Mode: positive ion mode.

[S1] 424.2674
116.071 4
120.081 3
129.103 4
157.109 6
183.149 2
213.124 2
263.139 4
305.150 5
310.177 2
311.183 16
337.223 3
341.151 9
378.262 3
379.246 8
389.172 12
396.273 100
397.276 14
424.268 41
Best ion formula, uncertain: C21H39NNaO6+. Confidence 0.71. RT 112 s.
Fragment ions: 424.268 C21H39NNaO6+ precursor; 396.273 C20H39NNaO5+ loss of CO; 379.246 C20H36NaO5+ loss of CH3NO; 311.183 C15H28NaO5+

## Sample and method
Species: Streptomyces sp.
MS platform: Q Exactive
Method: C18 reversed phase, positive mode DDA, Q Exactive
Material: culture extract
Extract: methanol
Time: 14 days
Medium: ISP-2 agar
Title: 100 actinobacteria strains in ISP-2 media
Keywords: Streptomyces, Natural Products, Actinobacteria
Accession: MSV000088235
